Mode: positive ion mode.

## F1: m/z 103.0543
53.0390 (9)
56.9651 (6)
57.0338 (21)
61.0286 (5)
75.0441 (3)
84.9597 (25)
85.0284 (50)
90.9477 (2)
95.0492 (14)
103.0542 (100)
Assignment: Best ion formula, uncertain: C8H7+. Another ion of the same compound would help confirm this. Retention 4.9 min.

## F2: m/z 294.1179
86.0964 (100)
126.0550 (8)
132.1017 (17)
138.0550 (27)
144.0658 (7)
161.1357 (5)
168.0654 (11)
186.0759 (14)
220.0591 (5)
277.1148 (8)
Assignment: C11H20NO8+; most likely C11H19NO8 as [M+H]+. No structure assigned. Retention 4.9 min.
Chance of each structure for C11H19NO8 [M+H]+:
- N-Acetylmuramic Acid, CC(=O)NC1C(O)OC(CO)C(O)C1OC(C)C(=O)O (0.45)
- 2-Acetamido-4-O-(1-carboxyethyl)-2-deoxyglucose, CC(=O)NC1C(O)OC(CO)C(OC(C)C(=O)O)C1O (0.04)
- something else (0.51)

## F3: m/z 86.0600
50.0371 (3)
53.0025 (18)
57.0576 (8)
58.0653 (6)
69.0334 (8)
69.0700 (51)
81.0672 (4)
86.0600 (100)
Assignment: Mass differences fit NH3 to 69.0334, CO to 58.0653. C4H8NO+; most likely C4H7NO as [M+H]+. No structure assigned. Retention 4.9 min.

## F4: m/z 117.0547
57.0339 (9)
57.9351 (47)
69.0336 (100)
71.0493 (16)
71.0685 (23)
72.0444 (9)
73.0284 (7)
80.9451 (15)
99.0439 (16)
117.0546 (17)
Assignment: Mass differences fit H2O to 99.0439, CH2O2 to 71.0493. C5H9O3+; most likely C5H8O3 as [M+H]+. No structure assigned. Retention 5.0 min.

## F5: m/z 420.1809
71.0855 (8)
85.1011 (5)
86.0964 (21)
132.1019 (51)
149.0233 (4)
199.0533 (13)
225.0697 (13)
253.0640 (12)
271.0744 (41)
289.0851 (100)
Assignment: Fragments with one fitting formula: 132.1019 C6H14NO2+, 86.0964 C5H12N+, 71.0855 C5H11+. Commonly read as 86.0964 (leucine or isoleucine immonium), though other structures fit. Tentative formulas, best first: C17H30N3O7S+ (86% of fragment height). Retention 5.0 min.

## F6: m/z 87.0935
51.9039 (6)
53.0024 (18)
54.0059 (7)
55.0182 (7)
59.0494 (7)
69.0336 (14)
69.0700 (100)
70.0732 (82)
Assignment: Unknown. Retention 5.0 min.

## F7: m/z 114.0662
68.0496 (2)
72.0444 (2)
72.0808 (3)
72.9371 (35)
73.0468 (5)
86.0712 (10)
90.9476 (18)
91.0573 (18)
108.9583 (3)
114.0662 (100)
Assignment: Mass differences fit CO to 86.0712. Ion formula C4H8N3O+; adduct and structure open. May be an in-source fragment. Retention 5.0 min.

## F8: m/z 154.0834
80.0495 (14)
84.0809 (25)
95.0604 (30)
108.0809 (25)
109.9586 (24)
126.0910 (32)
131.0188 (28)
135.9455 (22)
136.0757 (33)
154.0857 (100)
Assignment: C8H12NO2+; most likely C8H11NO2 as [M+H]+. No structure assigned. Retention 5.0 min.
Chance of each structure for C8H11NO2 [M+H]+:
- 4-Deoxypyridoxine, Cc1ncc(CO)c(C)c1O (0.14)
- 7-(hydroxymethyl)-1,2,5,8-tetrahydropyrrolizin-3-one, O=C1CCC2C(CO)=CCN12 (0.05)
- something else (0.81)

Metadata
Species: Homo sapiens
This injection: method: LC-MS/MS positive, data-dependent MS2 setting IE0; material: vaginal fluid
Dataset: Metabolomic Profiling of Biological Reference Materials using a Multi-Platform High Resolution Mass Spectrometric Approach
Tags: Metabolomics, Biofluid
